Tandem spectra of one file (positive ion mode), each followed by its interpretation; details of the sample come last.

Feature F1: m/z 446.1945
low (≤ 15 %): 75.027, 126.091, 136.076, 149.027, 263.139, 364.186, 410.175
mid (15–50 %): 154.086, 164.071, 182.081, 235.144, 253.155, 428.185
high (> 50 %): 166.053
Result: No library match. Candidate ion formulas, none certain: C19H32N3O7S+ (100% of fragment height). Losses from the precursor: H2O to 428.185. Fragments with one fitting formula: 126.091 C7H12NO+. It comes off at 217 s.

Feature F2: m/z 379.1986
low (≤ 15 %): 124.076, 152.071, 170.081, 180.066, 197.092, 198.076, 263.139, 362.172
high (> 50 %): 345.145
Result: Best ion formula, uncertain: C18H27N4O5+. Another ion of the same compound would help confirm this. Some main peaks are unassigned, so the spectrum may be mixed. It comes off at 226 s.

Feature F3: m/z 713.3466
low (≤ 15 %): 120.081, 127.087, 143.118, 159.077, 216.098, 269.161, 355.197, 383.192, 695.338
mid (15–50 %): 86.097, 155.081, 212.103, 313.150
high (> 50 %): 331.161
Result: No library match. No formula scored well. Fragments with one fitting formula: 159.077 C6H11N2O3+, 127.087 C6H11N2O+, 120.081 C8H10N+, 86.097 C5H12N+. Often a marker: 86.097 (leucine or isoleucine immonium); isomers are possible. It comes off at 191 s.

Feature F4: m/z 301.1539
low (≤ 15 %): 86.097, 131.049 [C9H7O+], 142.032, 158.096 [C11H12N+], 163.073, 200.107, 210.100 [C10H14N2O3+•], 273.160 [C16H21N2O2+]
high (> 50 %): 176.107 [C11H14NO+], 301.155 [C17H21N2O3+ (precursor)]
Result: C17H21N2O3+; most likely C17H20N2O3 as [M+H]+. No structure assigned. Confidence 0.70. It comes off at 243 s.

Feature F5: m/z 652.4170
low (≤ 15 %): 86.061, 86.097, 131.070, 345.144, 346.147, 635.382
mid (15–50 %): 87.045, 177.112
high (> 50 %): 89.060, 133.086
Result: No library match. Candidate ion formulas, none certain: C34H58N3O9+ (96% of fragment height). Fragments with one fitting formula: 133.086 C6H13O3+, 89.060 C4H9O2+, 87.045 C4H7O2+. Often a marker: 133.086 (polyethylene glycol unit), 89.060 (polyethylene glycol unit); isomers are possible. It comes off at 222 s.

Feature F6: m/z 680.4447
low (≤ 15 %): 81.070 [C6H9+], 117.091 [C6H13O2+], 131.070 [C6H11O3+], 143.107 [C8H15O2+], 187.133 [C10H19O3+], 221.139, 231.159 [C12H23O4+], 663.418 [C30H63O15+]
mid (15–50 %): 87.045 [C4H7O2+], 99.081 [C6H11O+], 177.112 [C8H17O4+]
high (> 50 %): 89.060 [C4H9O2+], 133.086 [C6H13O3+]
Result: Tentatively OCCOCCOCCOCCOCCOCCOCCCCOCCOCCOCCOCCOCCOCCOCCO or a related isomer (C30H62O15, [M+NH4]+). Likely class: Organooxygen compounds. Confidence 0.52. It comes off at 253 s.
Structure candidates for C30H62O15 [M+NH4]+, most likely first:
- CCOCCOCCOCCOCCOCCOCCOCCOCCOCCOCCOCCOCCOCCOCCO 0.30
- OCCOCCOCCOCCOCCOCCOCCCCOCCOCCOCCOCCOCCOCCOCCO 0.17
- other 0.53

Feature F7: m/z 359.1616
low (≤ 15 %): 120.081 [C8H10N+], 182.118, 200.128 [C10H18NO3+], 215.118 [C13H15N2O+], 228.123
mid (15–50 %): 86.097 [C5H12N+], 138.091 [C8H12NO+]
high (> 50 %): 166.086 [C9H12NO2+], 313.154 [C18H21N2O3+]
Result: C19H23N2O5+; most likely C19H22N2O5 as [M+H]+. No structure assigned. Confidence 0.77. It comes off at 256 s.

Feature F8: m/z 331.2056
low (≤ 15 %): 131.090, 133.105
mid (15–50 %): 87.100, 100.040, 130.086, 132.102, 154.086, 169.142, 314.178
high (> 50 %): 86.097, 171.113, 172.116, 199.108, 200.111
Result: Best ion formula, uncertain: C15H28N3O5+. What was isolated is the M+1 isotope of that ion. It comes off at 206 s.

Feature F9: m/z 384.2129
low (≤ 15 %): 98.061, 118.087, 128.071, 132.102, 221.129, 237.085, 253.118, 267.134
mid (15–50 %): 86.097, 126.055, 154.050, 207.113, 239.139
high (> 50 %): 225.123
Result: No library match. Candidate ion formulas, none certain: C18H30N3O6+ (96% of fragment height). If right, neutral C18H29N3O6, [M+H]+. If C18H30N3O6+: fragments: 267.134 C13H19N2O4+, 253.118 C12H17N2O4+, 239.139 C12H19N2O3+, 225.123 C11H17N2O3+, 221.129 C12H17N2O2+, 207.113 C11H15N2O2+, 154.050 C7H8NO3+, 132.102 C6H14NO2+, 128.071 C6H10NO2+, 126.055 C6H8NO2+, 118.087 C5H12NO2+, 98.061 C5H8NO+, 86.097 C5H12N+. It comes off at 235 s.

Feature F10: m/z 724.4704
low (≤ 15 %): 81.071 [C6H9+], 99.081 [C6H11O+], 113.096 [C7H13O+], 117.091 [C6H13O2+], 131.070 [C6H11O3+], 143.106 [C8H15O2+], 175.097, 187.132 [C10H19O3+], 283.176, 707.441 [C32H67O16+]
mid (15–50 %): 87.045 [C4H7O2+], 177.112 [C8H17O4+]
high (> 50 %): 89.060 [C4H9O2+], 133.086 [C6H13O3+]
Result: Best ion formula, uncertain: C32H70NO16+. Confidence 0.59. It comes off at 254 s.
Structure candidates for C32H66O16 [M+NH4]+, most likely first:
- OCCOCCOCCOCCOCCOCCOCCOCCCCOCCOCCOCCOCCOCCOCCOCCO (in silico) 0.11
- CCOCCOCCOCCOCCOCCOCCOCCOCCOCCOCCOCCOCCOCCOCCOCCO 0.04
- other 0.85

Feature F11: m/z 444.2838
low (≤ 15 %): 86.097 [C5H12N+], 169.097 [C8H13N2O2+], 169.134 [C9H17N2O+], 170.081 [C8H12NO3+], 197.129 [C10H17N2O2+], 251.139 [C13H19N2O3+], 268.166 [C13H22N3O3+], 279.133, 328.223 [C16H30N3O4+]
mid (15–50 %): 296.160 [C14H22N3O4+], 297.145 [C14H21N2O5+], 410.229
high (> 50 %): 197.092 [C9H13N2O3+], 198.076 [C9H12NO4+]
Result: Best ion formula, uncertain: C20H38N5O6+. Another ion of the same compound would help confirm this. Confidence 0.69. It comes off at 225 s.

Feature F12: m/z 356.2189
low (≤ 15 %): 143.081 [C6H11N2O2+], 197.129, 225.087
mid (15–50 %): 239.139 [C12H19N2O3+]
high (> 50 %): 98.060 [C5H8NO+], 126.055 [C6H8NO2+], 211.144 [C11H19N2O2+]
Result: C17H30N3O5+; most likely C17H29N3O5 as [M+H]+. No structure assigned. Likely class: Carboxylic acids and derivatives. Confidence 0.87. It comes off at 226 s.
Structure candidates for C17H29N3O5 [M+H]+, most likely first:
- CCC(C)C(NC(=O)C1CCCN1C=O)C(=O)NC(C(=O)O)C(C)C (in silico) 0.09
- CC(C)CC(NC(=O)C1CCCN1C=O)C(=O)NC(C(=O)O)C(C)C (in silico) 0.05
- other 0.86

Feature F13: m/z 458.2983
low (≤ 15 %): 86.097 [C5H12N+], 169.097 [C8H13N2O2+], 170.081 [C8H12NO3+], 183.149 [C10H19N2O+], 265.155 [C14H21N2O3+], 293.150, 342.239 [C17H32N3O4+], 412.223
mid (15–50 %): 282.181 [C14H24N3O3+], 310.176 [C15H24N3O4+], 311.160 [C15H23N2O5+], 424.244
high (> 50 %): 197.092 [C9H13N2O3+], 198.076 [C9H12NO4+]
Result: Best ion formula, uncertain: C21H40N5O6+. Confidence 0.83. It comes off at 239 s.

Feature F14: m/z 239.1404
low (≤ 15 %): 100.076 [C5H10NO+], 137.071 [C7H9N2O+], 151.087, 153.102 [C8H13N2O+], 165.066 [C8H9N2O2+], 165.139 [C10H17N2+], 193.097 [C10H13N2O2+], 194.101, 211.144 [C11H19N2O2+]
high (> 50 %): 193.134 [C11H17N2O+], 221.129 [C12H17N2O2+], 239.139 [C12H19N2O3+ (precursor)]
Result: C12H19N2O3+; most likely C12H18N2O3 as [M+H]+. No structure assigned. Confidence 0.85. It comes off at 241 s.

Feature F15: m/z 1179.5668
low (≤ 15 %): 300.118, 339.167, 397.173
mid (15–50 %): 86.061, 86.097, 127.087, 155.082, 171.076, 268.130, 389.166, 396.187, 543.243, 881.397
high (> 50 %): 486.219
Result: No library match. No formula scored well. Fragments with one fitting formula: 171.076 C7H11N2O3+, 155.082 C7H11N2O2+, 127.087 C6H11N2O+, 86.097 C5H12N+, 86.061 C4H8NO+. Often a marker: 86.097 (leucine or isoleucine immonium); isomers are possible. It comes off at 195 s.

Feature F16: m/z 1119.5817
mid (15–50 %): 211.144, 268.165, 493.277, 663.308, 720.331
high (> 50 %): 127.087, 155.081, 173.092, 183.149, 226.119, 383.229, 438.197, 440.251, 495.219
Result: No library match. No formula scored well. Fragments with one fitting formula: 173.092 C7H13N2O3+, 127.087 C6H11N2O+. It comes off at 216 s.

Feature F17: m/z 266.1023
low (≤ 15 %): 101.024 [C4H5O3+], 103.054, 131.049 [C9H7O+], 184.076, 220.097 [C12H14NO3+], 230.081 [C13H12NO3+], 248.092 [C13H14NO4+]
mid (15–50 %): 166.086 [C9H12NO2+], 202.086 [C12H12NO2+]
high (> 50 %): 120.081 [C8H10N+ phenylalanine immonium]
Result: [M+H]+ of C13H15NO5, probably N-succinyl-phenylalanine, O=C(O)CCC(=O)NC(Cc1ccccc1)C(=O)O. Likely class: Carboxylic acids and derivatives. Confidence 0.74. It comes off at 217 s.
Structure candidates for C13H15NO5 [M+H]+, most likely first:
- N-succinyl-phenylalanine, O=C(O)CCC(=O)NC(Cc1ccccc1)C(=O)O 0.74
- other 0.26

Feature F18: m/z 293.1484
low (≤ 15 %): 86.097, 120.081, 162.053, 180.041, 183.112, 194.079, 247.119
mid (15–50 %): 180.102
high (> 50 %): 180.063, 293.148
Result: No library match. No formula scored well. Fragments with one fitting formula: 120.081 C8H10N+, 86.097 C5H12N+. Often a marker: 120.081 (phenylalanine immonium), 86.097 (leucine or isoleucine immonium); isomers are possible. It comes off at 211 s.

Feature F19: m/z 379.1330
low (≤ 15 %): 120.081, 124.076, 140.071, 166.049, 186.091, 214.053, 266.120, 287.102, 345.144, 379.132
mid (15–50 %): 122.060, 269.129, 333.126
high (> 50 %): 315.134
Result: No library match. Candidate ion formulas, none certain: C18H23N2O5S+ (93% of fragment height). If right, neutral C18H22N2O5S, [M+H]+. If C18H23N2O5S+: fragment formulas: 345.144 C18H21N2O5+, 333.126 C17H21N2O3S+, 315.134 C17H19N2O4+, 287.102 C15H15N2O4+, 269.129 C16H17N2O2+, 214.053 C9H12NO3S+, 186.091 C12H12NO+, 166.049 C8H8NO3+, 140.071 C7H10NO2+, 124.076 C7H10NO+, 122.060 C7H8NO+, 120.081 C8H10N+. Losses from the precursor: CH2O2 to 333.126. It comes off at 235 s.

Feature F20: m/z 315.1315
low (≤ 15 %): 86.097 [C5H12N+], 122.097 [C8H12N+], 140.144 [C9H18N+], 156.102 [C8H14NO2+], 170.059 [C11H8NO+], 170.118 [C9H16NO2+], 205.134 [C12H17N2O+], 251.139 [C13H19N2O3+], 269.164
mid (15–50 %): 168.063 [C6H11NNaO3+], 188.070 [C11H10NO2+], 216.064 [C12H10NO3+], 269.129
high (> 50 %): 315.132 [C15H20N2NaO4+ (precursor)]
Result: C15H20N2NaO4+; most likely C15H20N2O4 as [M+Na]+. No structure assigned. Likely class: Carboxylic acids and derivatives. Confidence 0.84. It comes off at 245 s.

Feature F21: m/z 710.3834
mid (15–50 %): 127.087 [C6H11N2O+], 197.128 [C10H17N2O2+], 226.155 [C11H20N3O2+], 254.150 [C12H20N3O3+], 266.113 [C12H16N3O4+], 365.182, 590.330 [C28H44N7O7+], 618.324 [C29H44N7O8+]
high (> 50 %): 155.081 [C7H11N2O2+], 169.133 [C9H17N2O+], 272.160 [C12H22N3O4+], 329.182, 337.187, 422.203
Result: Best ion formula, uncertain: C31H52N9O10+. Another ion of the same compound would help confirm this. Confidence 0.60. It comes off at 197 s.

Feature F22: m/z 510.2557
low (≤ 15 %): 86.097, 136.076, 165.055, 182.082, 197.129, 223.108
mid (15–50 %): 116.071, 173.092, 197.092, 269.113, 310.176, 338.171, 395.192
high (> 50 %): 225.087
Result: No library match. No formula scored well. Fragments with one fitting formula: 173.092 C7H13N2O3+, 136.076 C8H10NO+, 116.071 C5H10NO2+, 86.097 C5H12N+. It comes off at 223 s.

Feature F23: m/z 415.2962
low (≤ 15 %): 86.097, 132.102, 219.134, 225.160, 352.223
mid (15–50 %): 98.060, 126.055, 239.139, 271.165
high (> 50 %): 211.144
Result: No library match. Candidate ion formulas, none certain: C25H39N2O3+ (79% of fragment height). Fragments with one fitting formula: 132.102 C6H14NO2+, 126.055 C6H8NO2+, 98.060 C5H8NO+, 86.097 C5H12N+. It comes off at 253 s.

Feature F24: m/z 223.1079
low (≤ 15 %): 84.045 [C4H6NO+], 84.081 [C5H10N+], 86.061 [C4H8NO+], 110.060 [C6H8NO+], 112.040 [C5H6NO2+], 120.081 [C8H10N+], 138.055 [C7H8NO2+], 182.118, 185.092 [C8H13N2O3+], 205.134
mid (15–50 %): 121.085, 223.108 [C11H15N2O3+ (precursor)]
high (> 50 %): 130.050 [C5H8NO3+], 195.113 [C10H15N2O2+]
Result: Best ion formula, uncertain: C11H15N2O3+. Confidence 0.72. It comes off at 243 s.

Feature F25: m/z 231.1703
low (≤ 15 %): 132.102 [C6H14NO2+], 185.165 [C10H21N2O+], 231.170 [C11H23N2O3+ (precursor)]
high (> 50 %): 86.097 [C5H12N+]
Result: Tentatively H-Ile-Val-OH, CCC(C)C(N)C(=O)NC(C(=O)O)C(C)C or a related isomer (C11H22N2O3, [M+H]+). Likely class: Carboxylic acids and derivatives. Confidence 0.56. It comes off at 218 s.
Structure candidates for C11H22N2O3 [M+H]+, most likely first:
- H-Ile-Val-OH, CCC(C)C(N)C(=O)NC(C(=O)O)C(C)C 0.25
- Leucylvaline, CC(C)CC(N)C(=O)NC(C(=O)O)C(C)C 0.06
- other 0.69

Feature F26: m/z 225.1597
low (≤ 15 %): 82.066 [C5H8N+], 99.081 [C6H11O+], 99.092 [C5H11N2+], 100.076 [C5H10NO+], 120.081 [C8H10N+], 125.071 [C6H9N2O+], 165.103 [C9H13N2O+], 165.138 [C10H17N2+], 166.086 [C9H12NO2+], 169.097 [C8H13N2O2+], 179.118 [C10H15N2O+], 197.165 [C11H21N2O+], 207.113
high (> 50 %): 225.160 [C12H21N2O2+ (precursor)]
Result: C12H21N2O2+; most likely C12H20N2O2 as [M+H]+. No structure assigned. Confidence 0.72. It comes off at 215 s.

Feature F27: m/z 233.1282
low (≤ 15 %): 115.087 [C5H11N2O+]
mid (15–50 %): 91.055 [C7H7+], 216.102 [C13H14NO2+]
high (> 50 %): 188.107 [C12H14NO+]
Result: [M+H]+ of C13H16N2O2; best candidate, uncertain: Methylphenylpiracetam, CC1C(c2ccccc2)CC(=O)N1CC(N)=O. Confidence 0.57. It comes off at 213 s.
Structure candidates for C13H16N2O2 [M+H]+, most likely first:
- Methylphenylpiracetam, CC1C(c2ccccc2)CC(=O)N1CC(N)=O 0.57
- other 0.43

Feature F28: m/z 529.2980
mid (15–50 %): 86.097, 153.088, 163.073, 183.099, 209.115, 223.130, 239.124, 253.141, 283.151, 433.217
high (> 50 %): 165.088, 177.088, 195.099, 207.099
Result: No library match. No formula scored well. Fragments with one fitting formula: 86.097 C5H12N+. Often a marker: 86.097 (leucine or isoleucine immonium); isomers are possible. It comes off at 237 s.

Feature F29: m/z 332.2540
low (≤ 15 %): 87.100, 142.123 [C8H16NO+], 147.081 [C10H11O+], 170.117 [C9H16NO2+], 173.071, 173.100, 175.074, 203.070, 235.152, 287.196 [C14H27N2O4+]
mid (15–50 %): 156.102 [C8H14NO2+]
high (> 50 %): 86.097 [C5H12N+], 128.107 [C7H14NO+], 132.102 [C6H14NO2+]
Result: C16H34N3O4+; most likely C16H30N2O4 as [M+NH4]+. No structure assigned. Likely class: Carboxylic acids and derivatives. Confidence 0.73. It comes off at 252 s.

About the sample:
Organism: Alteromonas
Instrument: Q Exactive
Preparation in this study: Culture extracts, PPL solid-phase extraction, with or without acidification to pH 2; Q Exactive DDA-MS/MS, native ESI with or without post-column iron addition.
Sample metadata: medium: iron-free medium; genotype: wild type; method: native ESI with post-column iron addition; extract: PPL SPE, acidified to pH 2
Data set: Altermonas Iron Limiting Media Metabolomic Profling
Keywords: Altermonas, Petrobactin, Siderophores, Metabolomics
